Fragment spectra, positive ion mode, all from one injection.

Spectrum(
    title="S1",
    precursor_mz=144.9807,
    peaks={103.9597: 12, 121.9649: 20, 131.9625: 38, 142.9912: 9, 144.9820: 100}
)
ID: Reads as iron adduct ion (FeC3H7NO2+). A better scan would help confirm this. (p = 0.93). tR 540 s.

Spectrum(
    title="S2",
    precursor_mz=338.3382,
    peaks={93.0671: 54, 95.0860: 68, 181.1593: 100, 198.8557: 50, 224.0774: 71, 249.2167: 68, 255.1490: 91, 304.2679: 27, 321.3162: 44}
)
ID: Tentative composition C22H44NO+. A better scan would help confirm this. tR 540 s.

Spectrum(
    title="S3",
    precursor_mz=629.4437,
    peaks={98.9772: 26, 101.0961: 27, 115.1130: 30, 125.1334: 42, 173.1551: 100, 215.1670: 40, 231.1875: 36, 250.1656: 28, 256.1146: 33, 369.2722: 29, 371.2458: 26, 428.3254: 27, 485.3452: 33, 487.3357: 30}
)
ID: Fragments with one fitting formula: 125.1334 C9H17+. tR 542 s.

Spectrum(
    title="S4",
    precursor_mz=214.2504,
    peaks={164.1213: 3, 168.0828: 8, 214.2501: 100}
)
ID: Tentative composition C14H32N+. Possibly formed in the source. tR 560 s.

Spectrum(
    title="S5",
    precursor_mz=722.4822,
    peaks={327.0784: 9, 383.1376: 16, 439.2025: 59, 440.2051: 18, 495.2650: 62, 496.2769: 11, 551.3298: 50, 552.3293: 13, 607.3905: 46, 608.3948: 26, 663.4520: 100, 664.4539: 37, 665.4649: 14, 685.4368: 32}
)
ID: Tentative composition C44H69NO5P+. (p = 0.58). tR 565 s.
Peak formulas, by exact mass: m/z 665.4649 C42H66O4P+ loss of C2H3NO | m/z 663.4520 C42H64O4P+ loss of C2H5NO | m/z 607.3905 C38H56O4P+ | m/z 552.3293 C33H47NO4P+ | m/z 551.3298 C34H48O4P+ | m/z 495.2650 C30H40O4P+ | m/z 439.2025 C26H32O4P+ | m/z 383.1376 C22H24O4P+

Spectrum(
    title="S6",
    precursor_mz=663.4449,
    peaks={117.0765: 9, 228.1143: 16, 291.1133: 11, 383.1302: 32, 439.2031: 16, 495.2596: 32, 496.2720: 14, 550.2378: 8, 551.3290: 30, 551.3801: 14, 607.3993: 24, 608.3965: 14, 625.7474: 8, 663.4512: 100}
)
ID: Tentative composition C42H64O4P+. A better scan would help confirm this. tR 568 s.

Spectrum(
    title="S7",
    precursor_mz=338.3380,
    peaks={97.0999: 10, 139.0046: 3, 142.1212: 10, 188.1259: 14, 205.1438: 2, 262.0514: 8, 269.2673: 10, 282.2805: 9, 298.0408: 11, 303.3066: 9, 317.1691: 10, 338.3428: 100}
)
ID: Tentative composition C22H44NO+. A better scan would help confirm this. tR 570 s.

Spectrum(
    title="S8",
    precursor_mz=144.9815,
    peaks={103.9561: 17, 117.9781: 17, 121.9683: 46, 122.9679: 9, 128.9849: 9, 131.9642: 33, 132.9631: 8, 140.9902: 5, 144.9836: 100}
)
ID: Likely inorganic or metal-containing ion. (p = 0.80). tR 574 s.

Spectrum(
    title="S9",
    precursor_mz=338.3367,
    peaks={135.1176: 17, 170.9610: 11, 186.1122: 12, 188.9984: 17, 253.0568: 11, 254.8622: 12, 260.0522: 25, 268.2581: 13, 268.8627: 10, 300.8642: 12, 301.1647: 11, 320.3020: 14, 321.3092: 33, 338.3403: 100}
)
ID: Neutral losses: NH3 to 321.3092. Fragments with one fitting formula: 135.1176 C10H15+. tR 574 s.

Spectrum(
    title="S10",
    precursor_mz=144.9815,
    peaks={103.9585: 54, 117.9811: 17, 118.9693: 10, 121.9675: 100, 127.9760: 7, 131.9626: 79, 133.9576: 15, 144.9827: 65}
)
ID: Likely inorganic or metal-containing ion. (p = 0.80). tR 575 s.

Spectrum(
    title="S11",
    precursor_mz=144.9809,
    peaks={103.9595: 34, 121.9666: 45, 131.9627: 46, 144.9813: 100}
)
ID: Likely inorganic or metal-containing ion. (p = 0.80). tR 578 s.

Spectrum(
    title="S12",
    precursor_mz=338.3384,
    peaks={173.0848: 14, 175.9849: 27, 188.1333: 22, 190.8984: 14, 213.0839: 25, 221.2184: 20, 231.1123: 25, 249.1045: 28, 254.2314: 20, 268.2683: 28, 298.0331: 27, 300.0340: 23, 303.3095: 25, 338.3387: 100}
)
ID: Tentative composition C22H44NO+. A better scan would help confirm this. Some main peaks are unassigned, so the spectrum may be mixed. tR 578 s.

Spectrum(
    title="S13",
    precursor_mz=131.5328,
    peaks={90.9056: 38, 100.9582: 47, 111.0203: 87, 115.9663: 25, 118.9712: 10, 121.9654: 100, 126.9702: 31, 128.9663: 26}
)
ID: Likely inorganic or metal-containing ion. A better scan would help confirm this. (p = 0.75). tR 583 s.

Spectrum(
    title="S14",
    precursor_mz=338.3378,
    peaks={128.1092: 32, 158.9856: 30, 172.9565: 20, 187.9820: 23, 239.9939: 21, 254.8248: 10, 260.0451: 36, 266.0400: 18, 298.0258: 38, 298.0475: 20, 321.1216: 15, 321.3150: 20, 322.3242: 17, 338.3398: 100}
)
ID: Tentative composition C22H44NO+. A better scan would help confirm this. Some main peaks are unassigned, so the spectrum may be mixed. tR 588 s.

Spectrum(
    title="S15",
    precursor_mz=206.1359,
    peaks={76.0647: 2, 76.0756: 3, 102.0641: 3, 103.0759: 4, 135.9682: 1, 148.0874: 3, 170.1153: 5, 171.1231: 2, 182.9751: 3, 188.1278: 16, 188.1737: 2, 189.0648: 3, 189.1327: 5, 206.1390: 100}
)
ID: Ion formula C9H20NO4+; adduct and structure open. A better scan would help confirm this. tR 591 s.

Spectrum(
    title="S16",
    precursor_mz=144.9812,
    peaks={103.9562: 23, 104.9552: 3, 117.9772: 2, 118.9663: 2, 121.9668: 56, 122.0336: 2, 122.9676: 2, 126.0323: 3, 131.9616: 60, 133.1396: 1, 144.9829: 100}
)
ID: Likely inorganic or metal-containing ion. (p = 0.80). tR 595 s.

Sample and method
Organism or sample type: Homo sapiens
MS platform: maXis
Preparation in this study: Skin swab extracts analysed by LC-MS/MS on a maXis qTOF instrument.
Run details: material: skin swab extract
Study: skin swabs
Tags: skin swabs, lesions
Accession: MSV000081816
